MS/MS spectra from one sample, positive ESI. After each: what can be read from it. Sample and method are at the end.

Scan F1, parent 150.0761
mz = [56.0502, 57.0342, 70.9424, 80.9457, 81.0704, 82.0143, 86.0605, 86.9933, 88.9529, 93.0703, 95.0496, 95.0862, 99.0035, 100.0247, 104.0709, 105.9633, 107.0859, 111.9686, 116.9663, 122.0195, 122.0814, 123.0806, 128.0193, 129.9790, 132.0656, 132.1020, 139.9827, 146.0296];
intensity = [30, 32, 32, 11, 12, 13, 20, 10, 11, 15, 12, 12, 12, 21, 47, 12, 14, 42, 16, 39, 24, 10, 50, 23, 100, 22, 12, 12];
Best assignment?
C5H12NO4+; most likely C5H11NO4 as [M+H]+. No structure assigned. Much of the strong signal is not assigned to this ion. RT = 285 s

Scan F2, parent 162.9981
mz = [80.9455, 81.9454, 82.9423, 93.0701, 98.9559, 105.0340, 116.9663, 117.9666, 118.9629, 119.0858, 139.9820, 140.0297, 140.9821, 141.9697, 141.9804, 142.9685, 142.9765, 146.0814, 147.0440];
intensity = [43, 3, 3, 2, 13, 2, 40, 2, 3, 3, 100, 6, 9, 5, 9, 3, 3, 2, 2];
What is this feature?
Likely inorganic or metal-containing ion. (p = 0.80). RT = 285 s

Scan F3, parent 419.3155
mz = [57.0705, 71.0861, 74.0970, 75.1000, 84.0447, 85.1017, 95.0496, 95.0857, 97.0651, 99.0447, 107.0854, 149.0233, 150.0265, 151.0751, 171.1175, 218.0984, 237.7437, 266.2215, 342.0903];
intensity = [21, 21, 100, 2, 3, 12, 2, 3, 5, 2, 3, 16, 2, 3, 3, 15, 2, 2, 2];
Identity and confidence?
C26H43O4+; most likely C26H42O4 as [M+H]+. No structure assigned. Much of the strong signal is not assigned to this ion. RT = 285 s

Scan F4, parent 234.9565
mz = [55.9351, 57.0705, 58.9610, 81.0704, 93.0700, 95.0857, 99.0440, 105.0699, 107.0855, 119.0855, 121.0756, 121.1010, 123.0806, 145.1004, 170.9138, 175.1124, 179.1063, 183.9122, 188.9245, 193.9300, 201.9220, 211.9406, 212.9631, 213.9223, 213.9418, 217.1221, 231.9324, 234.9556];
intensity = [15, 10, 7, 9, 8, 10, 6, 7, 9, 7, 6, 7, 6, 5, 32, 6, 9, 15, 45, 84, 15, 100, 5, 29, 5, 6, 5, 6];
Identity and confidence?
Likely iron adduct ion: FeC5H8N2O3Cl+. (p = 0.69). RT = 286 s

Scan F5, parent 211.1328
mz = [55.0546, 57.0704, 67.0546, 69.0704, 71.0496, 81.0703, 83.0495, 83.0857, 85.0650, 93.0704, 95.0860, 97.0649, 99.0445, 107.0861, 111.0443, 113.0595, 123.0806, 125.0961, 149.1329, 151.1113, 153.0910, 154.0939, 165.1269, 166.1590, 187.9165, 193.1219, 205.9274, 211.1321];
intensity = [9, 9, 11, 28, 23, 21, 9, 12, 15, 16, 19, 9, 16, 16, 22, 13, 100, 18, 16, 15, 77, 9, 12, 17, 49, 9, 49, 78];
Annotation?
C12H19O3+; most likely C12H18O3 as [M+H]+. No structure assigned. (p = 0.86). RT = 287 s.
Peak assignments: 55.0546: C4H7+; 57.0704: C4H9+; 67.0546: C5H7+; 69.0704: C5H9+; 71.0496: C4H7O+; 81.0703: C6H9+; 83.0495: C5H7O+; 83.0857: C6H11+; 85.0650: C5H9O+; 93.0704: C7H9+; 95.0860: C7H11+; 97.0649: C6H9O+; 99.0445: C5H7O2+; 107.0861: C8H11+; 111.0443: C6H7O2+; 113.0595: C6H9O2+ loss of C6H10O; 123.0806: C8H11O+ loss of C4H8O2; 125.0961: C8H13O+ loss of C4H6O2; 149.1329: C11H17+ loss of CH2O3; 151.1113: C10H15O+ loss of C2H4O2; 153.0910: C9H13O2+ loss of C3H6O; 165.1269: C11H17O+ loss of CH2O2; 211.1321: C12H19O3+ precursor

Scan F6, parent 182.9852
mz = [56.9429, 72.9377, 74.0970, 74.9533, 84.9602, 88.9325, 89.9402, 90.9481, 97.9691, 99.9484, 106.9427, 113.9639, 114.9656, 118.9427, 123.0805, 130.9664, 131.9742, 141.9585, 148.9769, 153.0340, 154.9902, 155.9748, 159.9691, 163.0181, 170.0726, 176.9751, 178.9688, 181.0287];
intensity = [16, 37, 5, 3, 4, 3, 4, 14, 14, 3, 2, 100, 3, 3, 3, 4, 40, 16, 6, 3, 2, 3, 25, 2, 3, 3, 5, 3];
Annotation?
Likely inorganic or metal-containing ion. (p = 0.80). RT = 287 s

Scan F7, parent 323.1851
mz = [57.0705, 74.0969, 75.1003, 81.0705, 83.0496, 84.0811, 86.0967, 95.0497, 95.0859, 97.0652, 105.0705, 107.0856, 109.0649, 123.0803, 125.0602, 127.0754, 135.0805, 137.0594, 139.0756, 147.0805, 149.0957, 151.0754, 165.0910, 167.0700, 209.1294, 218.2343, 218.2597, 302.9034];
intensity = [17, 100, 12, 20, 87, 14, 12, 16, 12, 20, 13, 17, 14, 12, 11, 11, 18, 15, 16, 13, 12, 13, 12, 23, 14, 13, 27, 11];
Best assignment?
By mass alone: 147.0805 C10H11O+, 139.0756 C8H11O2+, 135.0805 C9H11O+, 127.0754 C7H11O2+, 125.0602 C7H9O2+, 109.0649 C7H9O+, 107.0856 C8H11+, 105.0705 C8H9+, 97.0652 C6H9O+, 95.0859 C7H11+, 95.0497 C6H7O+, 86.0967 C5H12N+, 84.0811 C5H10N+, 83.0496 C5H7O+, 81.0705 C6H9+, 74.0969 C4H12N+. RT = 287 s

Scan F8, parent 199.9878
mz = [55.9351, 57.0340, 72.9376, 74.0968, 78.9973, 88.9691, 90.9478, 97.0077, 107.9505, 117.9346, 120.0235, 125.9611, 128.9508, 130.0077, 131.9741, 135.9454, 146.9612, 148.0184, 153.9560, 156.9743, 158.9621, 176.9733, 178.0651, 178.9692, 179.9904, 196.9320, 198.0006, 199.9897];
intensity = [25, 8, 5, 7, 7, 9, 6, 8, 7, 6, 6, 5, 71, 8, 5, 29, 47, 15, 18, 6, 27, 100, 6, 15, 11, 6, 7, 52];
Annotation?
Likely inorganic or metal-containing ion. (p = 0.80). RT = 288 s

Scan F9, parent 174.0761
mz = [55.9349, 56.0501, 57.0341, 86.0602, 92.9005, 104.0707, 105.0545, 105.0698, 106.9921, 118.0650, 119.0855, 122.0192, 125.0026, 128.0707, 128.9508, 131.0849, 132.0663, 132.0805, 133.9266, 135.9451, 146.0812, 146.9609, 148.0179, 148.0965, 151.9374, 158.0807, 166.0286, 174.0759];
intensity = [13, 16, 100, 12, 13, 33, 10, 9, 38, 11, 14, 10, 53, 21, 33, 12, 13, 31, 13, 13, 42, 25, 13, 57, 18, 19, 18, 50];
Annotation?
Ion formula probably C7H12NO4+. RT = 288 s

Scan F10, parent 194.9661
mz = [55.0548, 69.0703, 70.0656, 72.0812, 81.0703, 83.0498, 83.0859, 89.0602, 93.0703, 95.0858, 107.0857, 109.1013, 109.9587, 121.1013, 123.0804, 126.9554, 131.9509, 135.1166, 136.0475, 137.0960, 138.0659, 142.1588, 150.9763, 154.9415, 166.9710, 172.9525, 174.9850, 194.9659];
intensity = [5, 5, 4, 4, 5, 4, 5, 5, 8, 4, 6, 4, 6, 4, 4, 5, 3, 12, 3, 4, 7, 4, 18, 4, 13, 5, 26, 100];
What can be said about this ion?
Losses from the precursor: CO to 166.9710, CO2 to 150.9763. RT = 289 s

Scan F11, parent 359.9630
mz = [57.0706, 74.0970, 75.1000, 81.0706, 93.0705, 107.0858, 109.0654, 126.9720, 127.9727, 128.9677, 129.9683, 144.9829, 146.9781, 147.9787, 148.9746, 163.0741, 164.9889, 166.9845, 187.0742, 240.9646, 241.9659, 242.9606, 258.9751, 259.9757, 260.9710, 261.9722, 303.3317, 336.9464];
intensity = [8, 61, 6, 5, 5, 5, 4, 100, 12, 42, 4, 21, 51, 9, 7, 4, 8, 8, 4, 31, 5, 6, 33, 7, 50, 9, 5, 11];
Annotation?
Likely inorganic or metal-containing ion. (p = 0.80). RT = 289 s

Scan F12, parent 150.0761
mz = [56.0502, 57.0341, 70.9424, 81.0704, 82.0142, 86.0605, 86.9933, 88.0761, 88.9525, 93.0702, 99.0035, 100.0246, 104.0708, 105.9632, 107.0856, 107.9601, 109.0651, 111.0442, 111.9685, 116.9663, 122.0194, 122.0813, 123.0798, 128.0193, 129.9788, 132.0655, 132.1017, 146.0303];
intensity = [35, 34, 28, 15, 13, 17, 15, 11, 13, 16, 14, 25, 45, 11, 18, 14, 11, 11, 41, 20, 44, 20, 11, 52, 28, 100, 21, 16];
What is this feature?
C5H12NO4+; most likely C5H11NO4 as [M+H]+. No structure assigned. Much of the strong signal is not assigned to this ion. RT = 290 s

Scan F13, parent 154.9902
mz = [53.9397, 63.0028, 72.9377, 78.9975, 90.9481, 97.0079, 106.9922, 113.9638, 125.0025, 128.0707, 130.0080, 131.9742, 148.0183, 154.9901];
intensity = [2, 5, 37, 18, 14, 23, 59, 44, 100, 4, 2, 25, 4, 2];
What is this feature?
Likely iron adduct ion: FeC4H7N2O+. (p = 0.90). RT = 290 s

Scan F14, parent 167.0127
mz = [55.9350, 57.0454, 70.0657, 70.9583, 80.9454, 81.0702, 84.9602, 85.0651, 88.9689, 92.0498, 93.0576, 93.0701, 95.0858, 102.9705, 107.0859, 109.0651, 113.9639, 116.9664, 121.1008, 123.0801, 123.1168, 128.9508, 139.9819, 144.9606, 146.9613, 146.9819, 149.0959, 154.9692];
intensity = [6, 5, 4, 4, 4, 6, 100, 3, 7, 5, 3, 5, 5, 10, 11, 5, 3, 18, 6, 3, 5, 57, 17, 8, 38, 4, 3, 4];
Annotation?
Not annotated. RT = 290 s

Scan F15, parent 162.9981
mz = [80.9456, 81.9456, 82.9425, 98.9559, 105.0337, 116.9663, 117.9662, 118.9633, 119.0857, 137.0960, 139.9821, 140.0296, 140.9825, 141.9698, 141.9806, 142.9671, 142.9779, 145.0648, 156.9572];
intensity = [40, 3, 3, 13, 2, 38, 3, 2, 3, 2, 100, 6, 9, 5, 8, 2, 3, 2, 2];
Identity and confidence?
Likely inorganic or metal-containing ion. (p = 0.80). RT = 291 s

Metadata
Source given for the study: environmental samples
Acquired on: Q Exactive HF
Preparation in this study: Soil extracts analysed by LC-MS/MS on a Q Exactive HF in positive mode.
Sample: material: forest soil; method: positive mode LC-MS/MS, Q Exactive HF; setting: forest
Dataset: Tuebingen Forest Soil Meta-Metabolome
Tags: Soil, Meta-Metabolome
Accession: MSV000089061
